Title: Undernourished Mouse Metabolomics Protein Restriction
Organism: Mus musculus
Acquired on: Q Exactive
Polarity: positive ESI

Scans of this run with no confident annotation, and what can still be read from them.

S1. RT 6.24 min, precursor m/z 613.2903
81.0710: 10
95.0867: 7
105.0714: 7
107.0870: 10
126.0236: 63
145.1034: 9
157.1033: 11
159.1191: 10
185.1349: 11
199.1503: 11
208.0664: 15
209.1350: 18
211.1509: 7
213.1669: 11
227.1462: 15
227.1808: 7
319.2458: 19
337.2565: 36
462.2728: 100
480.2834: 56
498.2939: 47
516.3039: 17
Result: [M+NH4]+ of C26H45NO10S2; a weak lead is 3-Sulfocholyltaurine, CC(CCC(=O)NCCS(=O)(=O)O)C1CCC2C3C(O)CC4CC(OS(=O)(=O)O)CCC4(C)C3CC(O)C12C or something close to it. Likely class: Steroids and steroid derivatives.
Peak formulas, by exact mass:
- 81.0710 C6H9+
- 95.0867 C7H11+
- 105.0714 C8H9+
- 107.0870 C8H11+
- 126.0236 C2H8NO3S+
- 145.1034 C8H17S+
- 159.1191 C9H19S+
- 211.1509 C13H23S+
- 213.1669 C13H25S+
- 227.1462 C13H23OS+
- 498.2939 C23H48NO6S2+ (loss of C3HNO4)
Candidates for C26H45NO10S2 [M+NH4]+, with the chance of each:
- 3-Sulfocholyltaurine, CC(CCC(=O)NCCS(=O)(=O)O)C1CCC2C3C(O)CC4CC(OS(=O)(=O)O)CCC4(C)C3CC(O)C12C: 0.26
- CC(CCC(=O)NCCS(=O)(=O)O)C1CCC2C3C(OS(=O)(=O)O)CC4CC(O)CCC4(C)C3CC(O)C12C: 0.16
- not listed: 0.58

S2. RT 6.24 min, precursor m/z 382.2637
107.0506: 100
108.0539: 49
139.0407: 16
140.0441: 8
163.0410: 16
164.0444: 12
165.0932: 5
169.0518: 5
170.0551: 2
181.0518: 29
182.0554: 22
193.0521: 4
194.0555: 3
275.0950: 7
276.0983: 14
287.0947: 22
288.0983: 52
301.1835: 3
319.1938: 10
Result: Composition C21H36NO5+; not identified further. This scan alone may not settle the call.

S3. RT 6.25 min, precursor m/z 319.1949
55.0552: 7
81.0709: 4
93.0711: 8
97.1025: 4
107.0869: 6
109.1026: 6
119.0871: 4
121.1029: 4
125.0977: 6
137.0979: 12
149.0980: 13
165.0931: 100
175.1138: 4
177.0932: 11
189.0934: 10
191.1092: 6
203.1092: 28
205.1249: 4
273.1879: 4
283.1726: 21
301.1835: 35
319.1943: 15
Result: Likely formula C19H26O4 ([M+H]+, ion C19H27O4+). This scan alone may not settle the call.
Peak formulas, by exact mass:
- 55.0552 C4H7+
- 93.0711 C7H9+
- 107.0869 C8H11+
- 109.1026 C8H13+
- 121.1029 C9H13+ (loss of C10H14O4)
- 125.0977 C8H13O+ (loss of C11H14O3)
- 137.0979 C9H13O+ (loss of C10H14O3)
- 149.0980 C10H13O+ (loss of C9H14O3)
- 165.0931 C10H13O2+ (loss of C9H14O2)
- 175.1138 C12H15O+ (loss of C7H12O3)
- 177.0932 C11H13O2+ (loss of C8H14O2)
- 189.0934 C12H13O2+ (loss of C7H14O2)
- 191.1092 C12H15O2+ (loss of C7H12O2)
- 203.1092 C13H15O2+ (loss of C6H12O2)
- 273.1879 C18H25O2+ (loss of CH2O2)
- 283.1726 C19H23O2+ (loss of 2 H2O)
- 301.1835 C19H25O3+ (loss of H2O)
- 319.1943 C19H27O4+ precursor

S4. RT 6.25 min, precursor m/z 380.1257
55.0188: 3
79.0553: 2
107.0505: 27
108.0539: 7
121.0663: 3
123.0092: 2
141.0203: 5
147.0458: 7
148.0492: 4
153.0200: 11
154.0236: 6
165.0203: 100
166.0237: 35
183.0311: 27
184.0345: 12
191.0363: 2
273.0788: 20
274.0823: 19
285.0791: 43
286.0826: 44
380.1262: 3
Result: Ranked ion formulas (unconfirmed): C20H18N3O5+, score 0.22. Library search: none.

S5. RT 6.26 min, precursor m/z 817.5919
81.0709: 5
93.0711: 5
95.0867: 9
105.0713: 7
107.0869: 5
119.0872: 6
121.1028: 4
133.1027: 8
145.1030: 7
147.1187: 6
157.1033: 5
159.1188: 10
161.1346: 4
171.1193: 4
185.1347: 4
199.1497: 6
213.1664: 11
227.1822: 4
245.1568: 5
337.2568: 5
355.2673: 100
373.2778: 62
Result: Composition C48H81O10+; not identified further. This scan alone may not settle the call.
Peak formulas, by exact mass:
- 81.0709 C6H9+
- 93.0711 C7H9+
- 95.0867 C7H11+
- 105.0713 C8H9+
- 107.0869 C8H11+
- 119.0872 C9H11+
- 133.1027 C10H13+
- 145.1030 C11H13+
- 147.1187 C11H15+
- 159.1188 C12H15+
- 185.1347 C14H17+
- 199.1497 C15H19+
- 213.1664 C16H21+
- 227.1822 C17H23+
- 245.1568 C16H21O2+
- 355.2673 C24H35O2+
- 373.2778 C24H37O3+
Candidates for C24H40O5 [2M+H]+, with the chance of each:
- cholic acid, CC(CCC(=O)O)C1CCC2C3C(O)CC4CC(O)CCC4(C)C3CC(O)C12C: 0.30
- not listed: 0.70

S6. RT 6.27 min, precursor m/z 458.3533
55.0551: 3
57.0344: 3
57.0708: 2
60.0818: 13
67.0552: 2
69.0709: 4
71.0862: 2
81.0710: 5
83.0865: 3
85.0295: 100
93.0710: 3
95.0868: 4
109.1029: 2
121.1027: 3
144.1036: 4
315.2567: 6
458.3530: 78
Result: Tentatively the lipid CAR 18:1;O2 (C25H47NO6, [M+H]+). This scan alone may not settle the call.
Peak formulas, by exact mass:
- 60.0818 C3H10N+
- 81.0710 C6H9+
- 85.0295 C4H5O2+
- 95.0868 C7H11+
- 144.1036 C7H14NO2+
- 315.2567 C18H35O4+ (loss of C7H13NO2)
- 458.3530 C25H48NO6+ precursor

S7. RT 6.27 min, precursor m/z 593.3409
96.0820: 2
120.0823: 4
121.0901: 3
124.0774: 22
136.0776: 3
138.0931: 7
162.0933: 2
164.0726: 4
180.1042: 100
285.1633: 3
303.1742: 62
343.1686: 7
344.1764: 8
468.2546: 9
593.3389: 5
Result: [M+H]+ of C33H44N4O6, probably Urobilinogen, CCC1=C(C)C(Cc2[nH]c(Cc3[nH]c(CC4NC(=O)C(C)=C4CC)c(C)c3CCC(=O)O)c(CCC(=O)O)c2C)NC1=O. Likely class: Tetrapyrroles and derivatives.
Peak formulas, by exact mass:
- 120.0823 C8H10N+
- 124.0774 C7H10NO+
- 138.0931 C8H12NO+
- 164.0726 C9H10NO2+
- 180.1042 C10H14NO2+
- 344.1764 C22H22N3O+
- 593.3389 C33H45N4O6+ precursor
Candidates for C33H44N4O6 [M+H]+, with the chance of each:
- Urobilinogen, CCC1=C(C)C(Cc2[nH]c(Cc3[nH]c(CC4NC(=O)C(C)=C4CC)c(C)c3CCC(=O)O)c(CCC(=O)O)c2C)NC1=O: 0.71
- CCC1=C(C)C(Cc2[nH]c(Cc3[nH]c(CC4NC(=O)C(CC)=C4C)c(C)c3CCC(=O)O)c(CCC(=O)O)c2C)NC1=O: 0.06
- not listed: 0.23

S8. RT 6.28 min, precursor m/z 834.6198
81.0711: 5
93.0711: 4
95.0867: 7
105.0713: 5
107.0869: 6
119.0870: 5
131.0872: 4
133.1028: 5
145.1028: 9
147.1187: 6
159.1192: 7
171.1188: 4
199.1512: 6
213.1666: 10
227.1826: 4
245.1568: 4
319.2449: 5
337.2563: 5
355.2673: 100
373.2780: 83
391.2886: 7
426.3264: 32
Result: [2M+NH4]+ of C24H40O5; best candidate, uncertain: cholic acid, CC(CCC(=O)O)C1CCC2C3C(O)CC4CC(O)CCC4(C)C3CC(O)C12C. Likely class: Steroids and steroid derivatives. This ion alone may not settle the call.
Peak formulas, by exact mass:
- 81.0711 C6H9+
- 93.0711 C7H9+
- 95.0867 C7H11+
- 105.0713 C8H9+
- 107.0869 C8H11+
- 119.0870 C9H11+
- 133.1028 C10H13+
- 145.1028 C11H13+
- 147.1187 C11H15+
- 213.1666 C16H21+
- 245.1568 C16H21O2+
- 355.2673 C24H35O2+
- 426.3264 C24H44NO5+

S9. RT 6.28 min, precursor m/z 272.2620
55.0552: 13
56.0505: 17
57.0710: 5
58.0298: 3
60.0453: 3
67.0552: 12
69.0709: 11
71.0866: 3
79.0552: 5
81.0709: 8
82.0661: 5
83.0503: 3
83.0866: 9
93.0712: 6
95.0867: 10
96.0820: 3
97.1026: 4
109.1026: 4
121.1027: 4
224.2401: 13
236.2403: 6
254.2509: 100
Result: Ion formula probably C16H34NO2+. This scan alone may not settle the call.
Peak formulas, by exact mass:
- 55.0552 C4H7+
- 56.0505 C3H6N+
- 57.0710 C4H9+
- 67.0552 C5H7+
- 69.0709 C5H9+
- 79.0552 C6H7+ (loss of C10H27NO2)
- 81.0709 C6H9+ (loss of C10H25NO2)
- 82.0661 C5H8N+ (loss of C11H26O2)
- 83.0866 C6H11+ (loss of C10H23NO2)
- 93.0712 C7H9+ (loss of C9H25NO2)
- 95.0867 C7H11+ (loss of C9H23NO2)
- 109.1026 C8H13+ (loss of C8H21NO2)
- 224.2401 C15H30N+ (loss of CH4O2)
- 236.2403 C16H30N+ (loss of 2 H2O)
- 254.2509 C16H32NO+ (loss of H2O)
Candidates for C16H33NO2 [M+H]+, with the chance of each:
- 3-dehydrohexadecasphinganine, CCCCCCCCCCCCCC(=O)C(N)CO: 0.08
- CCCCCCCCCCC1CCC(O)C(CO)N1 (in silico): 0.04
- 2-dodecyl-4-(hydroxymethyl)azetidin-3-ol, CCCCCCCCCCCCC1NC(CO)C1O: 0.03
- not listed: 0.85

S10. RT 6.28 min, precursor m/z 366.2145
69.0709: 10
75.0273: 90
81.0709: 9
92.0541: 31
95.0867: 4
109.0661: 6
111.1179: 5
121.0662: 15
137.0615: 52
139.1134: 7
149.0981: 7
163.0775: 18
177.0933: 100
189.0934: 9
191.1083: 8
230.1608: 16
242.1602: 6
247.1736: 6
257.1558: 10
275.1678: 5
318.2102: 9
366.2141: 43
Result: Likely formula C20H31NO3S ([M+H]+, ion C20H32NO3S+). This scan alone may not settle the call.
Peak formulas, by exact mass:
- 69.0709 C5H9+
- 75.0273 C3H7S+
- 81.0709 C6H9+
- 92.0541 C3H10NS+
- 95.0867 C7H11+
- 109.0661 C7H9O+
- 111.1179 C8H15+
- 121.0662 C8H9O+
- 139.1134 C9H15O+
- 163.0775 C7H15O2S+
- 242.1602 C13H24NOS+ (loss of C7H8O2)
- 247.1736 C13H27O2S+ (loss of C7H5NO)
- 275.1678 C14H27O3S+ (loss of C6H5N)
- 366.2141 C20H32NO3S+ precursor
Candidates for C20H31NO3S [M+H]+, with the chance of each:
- CSCCNC(=O)C(C)CCCC1(C)CCc2cc(O)cc(C)c2O1 (in silico): 0.12
- not listed: 0.88

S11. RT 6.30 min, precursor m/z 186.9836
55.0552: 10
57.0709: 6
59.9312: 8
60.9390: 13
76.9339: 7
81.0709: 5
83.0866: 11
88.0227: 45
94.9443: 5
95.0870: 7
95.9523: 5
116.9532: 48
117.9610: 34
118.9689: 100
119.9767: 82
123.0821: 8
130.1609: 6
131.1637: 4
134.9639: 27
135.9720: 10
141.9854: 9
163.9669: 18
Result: Likely inorganic or metal-containing ion.

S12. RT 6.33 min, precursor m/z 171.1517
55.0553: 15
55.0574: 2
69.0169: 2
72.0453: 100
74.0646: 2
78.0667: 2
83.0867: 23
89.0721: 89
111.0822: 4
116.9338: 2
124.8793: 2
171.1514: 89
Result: [M+H]+ of C9H18N2O; best candidate, uncertain: 3-Cyclohexyl-1,1-dimethylurea, CN(C)C(=O)NC1CCCCC1. This scan alone may not settle the call.
Peak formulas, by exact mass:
- 55.0553 C4H7+ (loss of C5H12N2O)
- 72.0453 C3H6NO+ (loss of C6H13N)
- 83.0867 C6H11+ (loss of C3H8N2O)
- 89.0721 C3H9N2O+ (loss of C6H10)
- 111.0822 C7H11O+ (loss of C2H8N2)
- 171.1514 C9H19N2O+ precursor
Candidates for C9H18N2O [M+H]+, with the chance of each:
- 3-Cyclohexyl-1,1-dimethylurea, CN(C)C(=O)NC1CCCCC1: 0.59
- not listed: 0.41

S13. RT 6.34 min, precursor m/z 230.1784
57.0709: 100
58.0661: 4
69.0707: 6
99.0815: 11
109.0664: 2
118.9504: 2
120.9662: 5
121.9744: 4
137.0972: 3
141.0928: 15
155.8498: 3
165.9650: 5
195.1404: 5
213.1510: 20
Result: Likely formula C12H20O3 ([M+NH4]+, ion C12H24NO3+). This scan alone may not settle the call.
Peak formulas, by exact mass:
- 57.0709 C4H9+ (loss of C8H15NO3)
- 69.0707 C5H9+ (loss of C7H15NO3)
- 99.0815 C6H11O+ (loss of C6H13NO2)
- 141.0928 C8H13O2+ (loss of C4H11NO)
- 195.1404 C12H19O2+ (loss of H2O + NH3)
- 213.1510 C12H21O3+ (loss of NH3)

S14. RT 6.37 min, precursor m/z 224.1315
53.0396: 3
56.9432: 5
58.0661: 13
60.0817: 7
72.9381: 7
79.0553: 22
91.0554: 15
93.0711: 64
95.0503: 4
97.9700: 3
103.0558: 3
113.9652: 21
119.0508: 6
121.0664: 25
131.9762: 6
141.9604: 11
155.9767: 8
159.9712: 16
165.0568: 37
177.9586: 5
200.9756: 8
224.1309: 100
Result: Composition C12H18NO3+; not identified further. This scan alone may not settle the call.
Peak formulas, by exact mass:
- 53.0396 C4H5+ (loss of C8H13NO3)
- 58.0661 C3H8N+ (loss of C9H10O3)
- 60.0817 C3H10N+ (loss of C9H8O3)
- 79.0553 C6H7+ (loss of C6H11NO3)
- 91.0554 C7H7+ (loss of C5H11NO3)
- 93.0711 C7H9+ (loss of C5H9NO3)
- 95.0503 C6H7O+ (loss of C6H11NO2)
- 103.0558 C8H7+ (loss of C4H11NO3)
- 119.0508 C8H7O+ (loss of C4H11NO2)
- 121.0664 C8H9O+ (loss of C4H9NO2)
- 224.1309 C12H18NO3+ precursor

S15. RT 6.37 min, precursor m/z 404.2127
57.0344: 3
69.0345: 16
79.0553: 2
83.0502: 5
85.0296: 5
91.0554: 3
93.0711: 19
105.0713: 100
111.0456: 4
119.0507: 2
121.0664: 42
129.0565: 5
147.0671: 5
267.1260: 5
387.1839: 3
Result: [M+H-H2O]+ of C23H27N5O3; a weak lead is Prazobind, COc1cc2nc(N3CCN(C(=O)C4=CC5C=CC4CC5)CC3)nc(N)c2cc1OC or something close to it. This scan alone may not settle the call.
Peak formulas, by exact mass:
- 69.0345 C4H5O+
- 83.0502 C5H7O+
- 85.0296 C4H5O2+
- 93.0711 C7H9+
- 105.0713 C8H9+
- 111.0456 C6H7O2+
- 121.0664 C8H9O+
- 147.0671 C7H7N4+
- 267.1260 C15H15N4O+ (loss of C8H11NO)
Candidates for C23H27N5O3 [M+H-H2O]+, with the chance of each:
- Prazobind, COc1cc2nc(N3CCN(C(=O)C4=CC5C=CC4CC5)CC3)nc(N)c2cc1OC: 0.30
- not listed: 0.70

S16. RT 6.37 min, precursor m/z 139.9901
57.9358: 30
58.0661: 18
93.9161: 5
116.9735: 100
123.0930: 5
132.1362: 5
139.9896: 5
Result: Likely inorganic or metal-containing ion.

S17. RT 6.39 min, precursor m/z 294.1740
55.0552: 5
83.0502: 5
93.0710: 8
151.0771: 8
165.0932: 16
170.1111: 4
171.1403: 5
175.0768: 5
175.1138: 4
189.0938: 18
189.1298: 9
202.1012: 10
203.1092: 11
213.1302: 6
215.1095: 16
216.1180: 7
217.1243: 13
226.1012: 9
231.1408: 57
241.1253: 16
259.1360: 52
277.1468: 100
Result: Ion formula probably C16H24NO4+. This scan alone may not settle the call.
Peak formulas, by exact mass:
- 55.0552 C4H7+
- 83.0502 C5H7O+
- 93.0710 C7H9+
- 151.0771 C9H11O2+ (loss of C7H13NO2)
- 175.0768 C11H11O2+ (loss of C5H13NO2)
- 175.1138 C12H15O+ (loss of C4H9NO3)
- 189.1298 C13H17O+ (loss of C3H7NO3)
- 203.1092 C13H15O2+ (loss of C3H9NO2)
- 213.1302 C15H17O+ (loss of CH7NO3)
- 217.1243 C14H17O2+ (loss of C2H7NO2)
- 231.1408 C15H19O2+ (loss of CH5NO2)
- 241.1253 C16H17O2+ (loss of 2 H2O + NH3)
- 259.1360 C16H19O3+ (loss of H2O + NH3)
- 277.1468 C16H21O4+ (loss of NH3)
Candidates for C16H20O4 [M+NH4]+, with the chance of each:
- CC1=C(C)C(=O)C(CCC2(C)CCC(=O)O2)=C(C)C1=O: 0.14
- not listed: 0.86

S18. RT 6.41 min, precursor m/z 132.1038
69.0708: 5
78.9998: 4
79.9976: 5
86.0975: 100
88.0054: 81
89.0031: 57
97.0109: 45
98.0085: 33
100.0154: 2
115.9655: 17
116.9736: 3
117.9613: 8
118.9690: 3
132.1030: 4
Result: Composition C6H14NO2+; not identified further. This scan alone may not settle the call. Some main peaks are unassigned, so the spectrum may be mixed.

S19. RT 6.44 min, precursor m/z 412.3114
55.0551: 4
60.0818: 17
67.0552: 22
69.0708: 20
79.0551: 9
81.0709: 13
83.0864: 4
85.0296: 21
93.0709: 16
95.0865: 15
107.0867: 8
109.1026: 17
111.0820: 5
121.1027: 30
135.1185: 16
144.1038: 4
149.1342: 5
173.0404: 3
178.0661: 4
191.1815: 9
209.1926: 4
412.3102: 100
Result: Tentatively the lipid CAR 16:2;O (C23H41NO5, [M+H]+). This scan alone may not settle the call.
Peak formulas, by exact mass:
- 55.0551 C4H7+
- 60.0818 C3H10N+
- 67.0552 C5H7+
- 69.0708 C5H9+
- 79.0551 C6H7+
- 81.0709 C6H9+
- 83.0864 C6H11+
- 85.0296 C4H5O2+
- 93.0709 C7H9+
- 95.0865 C7H11+
- 107.0867 C8H11+
- 109.1026 C8H13+
- 111.0820 C7H11O+
- 121.1027 C9H13+
- 135.1185 C10H15+
- 144.1038 C7H14NO2+
- 149.1342 C11H17+
- 191.1815 C14H23+
- 209.1926 C14H25O+
- 412.3102 C23H42NO5+ precursor

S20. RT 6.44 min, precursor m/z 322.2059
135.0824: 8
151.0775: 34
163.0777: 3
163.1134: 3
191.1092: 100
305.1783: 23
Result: Mass differences fit NH3 to 305.1783. Ranked ion formulas (unconfirmed): C15H32NO4S+, score 0.71. If C15H32NO4S+: fragment formulas: 305.1783 C15H29O4S+, 191.1092 C9H19O2S+, 151.0775 C6H15O2S+. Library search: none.

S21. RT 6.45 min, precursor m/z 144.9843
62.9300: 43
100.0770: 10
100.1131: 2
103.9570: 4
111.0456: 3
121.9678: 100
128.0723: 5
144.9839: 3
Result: Likely inorganic or metal-containing ion.

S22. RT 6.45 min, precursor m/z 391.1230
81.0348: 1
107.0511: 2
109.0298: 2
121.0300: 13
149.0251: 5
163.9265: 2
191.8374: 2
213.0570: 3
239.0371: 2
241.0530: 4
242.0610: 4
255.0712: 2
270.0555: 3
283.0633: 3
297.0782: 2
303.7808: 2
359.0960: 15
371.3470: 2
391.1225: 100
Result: Mass differences fit CH4O to 359.0960. Ranked ion formulas (unconfirmed): C14H24NaO11+, score 0.39; C20H23O6S+, score 0.18. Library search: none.
